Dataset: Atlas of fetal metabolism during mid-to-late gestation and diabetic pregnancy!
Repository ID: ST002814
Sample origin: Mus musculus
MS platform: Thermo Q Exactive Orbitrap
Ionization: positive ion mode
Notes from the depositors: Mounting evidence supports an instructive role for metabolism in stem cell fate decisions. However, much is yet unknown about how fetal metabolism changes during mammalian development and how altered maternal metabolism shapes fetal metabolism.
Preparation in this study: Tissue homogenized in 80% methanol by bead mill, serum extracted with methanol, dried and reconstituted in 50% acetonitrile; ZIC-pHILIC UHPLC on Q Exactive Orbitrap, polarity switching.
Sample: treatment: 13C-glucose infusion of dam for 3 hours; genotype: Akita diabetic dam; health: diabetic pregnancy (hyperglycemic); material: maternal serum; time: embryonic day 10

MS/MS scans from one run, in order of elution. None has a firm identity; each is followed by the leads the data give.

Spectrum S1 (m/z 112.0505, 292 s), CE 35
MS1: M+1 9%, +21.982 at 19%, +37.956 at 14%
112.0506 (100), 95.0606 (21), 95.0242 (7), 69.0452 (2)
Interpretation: Ion formula C4H6N3O+; adduct and structure open.

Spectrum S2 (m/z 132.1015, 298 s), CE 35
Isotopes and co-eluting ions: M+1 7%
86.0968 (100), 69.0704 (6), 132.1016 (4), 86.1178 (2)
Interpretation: Ion C6H14NO2+, likely [M+H]+ of C6H13NO2; structure open. Likely class: Carboxylic acids and derivatives. Estimated probability 0.77.
Peak assignments: m/z 69.0704 C5H9+ (loss of CH5NO2) | m/z 86.0968 C5H12N+ (loss of CH2O2) | m/z 132.1016 C6H14NO2+ (precursor)
Possible structures for C6H13NO2 [M+H]+ (probability): Leucine, CC(C)CC(N)C(=O)O 32% | Isoleucine, CCC(C)C(N)C(=O)O 8% | Norleucine, CCCCC(N)C(=O)O 4% | not listed 56%

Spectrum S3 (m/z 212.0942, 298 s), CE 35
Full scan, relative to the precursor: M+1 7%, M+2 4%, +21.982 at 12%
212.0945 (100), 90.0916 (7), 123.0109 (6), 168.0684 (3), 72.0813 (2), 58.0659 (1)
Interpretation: Ion formula C7H18NO4S+; adduct and structure open. Estimated probability 1.00.
Peak assignments: m/z 58.0659 C3H8N+ | m/z 72.0813 C4H10N+ | m/z 90.0916 C4H12NO+ | m/z 123.0109 C3H7O3S+ (loss of C4H11NO) | m/z 168.0684 C5H14NO3S+ (loss of C2H4O) | m/z 212.0945 C7H18NO4S+ (precursor)
Possible structures for C7H17NO4S [M+H]+ (probability): C[N+](C)(CCO)CCCS(=O)(=O)[O-] 30% | not listed 70%

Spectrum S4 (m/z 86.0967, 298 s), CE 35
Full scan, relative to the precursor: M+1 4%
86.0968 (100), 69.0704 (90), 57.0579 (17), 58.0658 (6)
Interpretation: Ion C5H12N+, likely [M+H]+ of C5H11N; structure open. Estimated probability 0.82.
Peak assignments: m/z 58.0658 C3H8N+ (loss of C2H4) | m/z 69.0704 C5H9+ (loss of NH3) | m/z 86.0968 C5H12N+ (precursor)

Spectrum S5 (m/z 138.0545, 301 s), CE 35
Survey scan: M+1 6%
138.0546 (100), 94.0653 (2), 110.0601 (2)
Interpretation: Ion formula C7H8NO2+; adduct and structure open. A better scan would help confirm this. Estimated probability 0.98.
Peak assignments: m/z 94.0653 C6H8N+ (loss of CO2) | m/z 110.0601 C6H8NO+ (loss of CO) | m/z 138.0546 C7H8NO2+ (precursor)

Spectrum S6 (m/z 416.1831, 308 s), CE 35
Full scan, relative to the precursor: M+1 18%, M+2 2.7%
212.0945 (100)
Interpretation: Candidate ion formulas, none certain: C18H30N3O6S+ (100% of fragment height). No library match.

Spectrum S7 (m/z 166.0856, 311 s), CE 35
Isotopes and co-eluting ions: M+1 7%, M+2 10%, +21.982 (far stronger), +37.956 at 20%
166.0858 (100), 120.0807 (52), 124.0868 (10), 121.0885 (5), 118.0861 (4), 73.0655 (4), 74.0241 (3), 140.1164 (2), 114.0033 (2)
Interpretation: Likely Phenylalanine, NC(Cc1ccccc1)C(=O)O (C9H11NO2, [M+H]+). Estimated probability 0.74.
Peak assignments: m/z 73.0655 C4H9O+ (loss of C5H3NO) | m/z 74.0241 C2H4NO2+ (loss of C7H8) | m/z 120.0807 C8H10N+ phenylalanine immonium | m/z 166.0858 C9H12NO2+ (precursor)
Possible structures for C9H11NO2 [M+H]+ (probability): Phenylalanine, NC(Cc1ccccc1)C(=O)O 74% | not listed 26%

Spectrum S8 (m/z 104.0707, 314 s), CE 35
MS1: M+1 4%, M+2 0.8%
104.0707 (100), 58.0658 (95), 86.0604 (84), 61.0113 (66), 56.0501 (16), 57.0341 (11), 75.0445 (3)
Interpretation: Tentatively 3-aminoisobutanoic acid, CC(CN)C(=O)O (C4H9NO2, [M+H]+). Estimated probability 0.60.
Peak assignments: m/z 56.0501 C3H6N+ (loss of CH4O2) | m/z 57.0341 C3H5O+ (loss of CH5NO) | m/z 58.0658 C3H8N+ (loss of CH2O2) | m/z 86.0604 C4H8NO+ (loss of H2O) | m/z 104.0707 C4H10NO2+ (precursor)
Possible structures for C4H9NO2 [M+H]+ (probability): 3-aminoisobutanoic acid, CC(CN)C(=O)O 60% | not listed 40%

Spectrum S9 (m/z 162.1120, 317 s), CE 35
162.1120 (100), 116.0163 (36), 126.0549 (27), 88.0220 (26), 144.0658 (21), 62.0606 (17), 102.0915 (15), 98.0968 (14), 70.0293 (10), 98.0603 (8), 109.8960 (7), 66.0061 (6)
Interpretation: Tentative composition C7H16NO3+. The spectrum may be mixed.

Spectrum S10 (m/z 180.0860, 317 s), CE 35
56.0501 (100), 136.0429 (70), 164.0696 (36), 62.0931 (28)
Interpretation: Ion C6H14NO5+, likely [M+H]+ of C6H13NO5; structure open. Some main peaks are unassigned, so the spectrum may be mixed. The spectrum may be mixed.

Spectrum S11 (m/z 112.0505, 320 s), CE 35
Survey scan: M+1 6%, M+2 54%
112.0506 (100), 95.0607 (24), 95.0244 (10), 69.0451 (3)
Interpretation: Ion formula C4H6N3O+; adduct and structure open.

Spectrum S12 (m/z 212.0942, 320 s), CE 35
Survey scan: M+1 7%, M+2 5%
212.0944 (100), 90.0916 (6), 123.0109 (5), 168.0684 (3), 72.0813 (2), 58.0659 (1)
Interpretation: Ion formula C7H18NO4S+; adduct and structure open. Likely class: Organic sulfonic acids and derivatives. Estimated probability 1.00.
Peak assignments: m/z 58.0659 C3H8N+ | m/z 72.0813 C4H10N+ | m/z 90.0916 C4H12NO+ | m/z 123.0109 C3H7O3S+ (loss of C4H11NO) | m/z 168.0684 C5H14NO3S+ (loss of C2H4O) | m/z 212.0944 C7H18NO4S+ (precursor)
Possible structures for C7H17NO4S [M+H]+ (probability): C[N+](C)(CCO)CCCS(=O)(=O)[O-] 30% | not listed 70%

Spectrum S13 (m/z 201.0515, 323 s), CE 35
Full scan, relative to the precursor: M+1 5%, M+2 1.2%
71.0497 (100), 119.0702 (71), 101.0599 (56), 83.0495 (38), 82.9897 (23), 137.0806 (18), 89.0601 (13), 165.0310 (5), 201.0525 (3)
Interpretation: Likely OCC(CO)(CO)COP(O)O (C5H13O6P, [M+H]+). Estimated probability 0.72.
Peak assignments: m/z 71.0497 C4H7O+ | m/z 82.9897 H4O3P+ | m/z 83.0495 C5H7O+ | m/z 89.0601 C4H9O2+ | m/z 101.0599 C5H9O2+ (loss of H5O4P) | m/z 119.0702 C5H11O3+ (loss of H3O3P) | m/z 165.0310 C5H10O4P+ (loss of 2 H2O) | m/z 201.0525 C5H14O6P+ (precursor)
Possible structures for C5H13O6P [M+H]+ (probability): OCC(CO)(CO)COP(O)O 72% | not listed 28%

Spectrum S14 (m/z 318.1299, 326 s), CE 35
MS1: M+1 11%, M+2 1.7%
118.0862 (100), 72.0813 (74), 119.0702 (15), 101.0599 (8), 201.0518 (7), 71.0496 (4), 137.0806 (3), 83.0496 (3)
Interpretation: Candidate ion formulas, none certain: C10H25NO8P+ (96% of fragment height). If right, neutral C10H24NO8P, [M+H]+. Assuming C10H25NO8P+: assigned ions: 201.0518 C5H14O6P+, 119.0702 C5H11O3+, 118.0862 C5H12NO2+, 101.0599 C5H9O2+, 72.0813 C4H10N+, 71.0496 C4H7O+. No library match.

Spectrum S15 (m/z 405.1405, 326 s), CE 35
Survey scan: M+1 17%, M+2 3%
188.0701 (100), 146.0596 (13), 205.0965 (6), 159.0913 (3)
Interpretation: Candidate ion formulas, none certain: C21H22N2NaO5+ (95% of fragment height). If right, neutral C21H22N2O5, [M+Na]+. Assuming C21H22N2NaO5+: main product ions: 205.0965 C11H13N2O2+, 188.0701 C11H10NO2+, 146.0596 C9H8NO+. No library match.
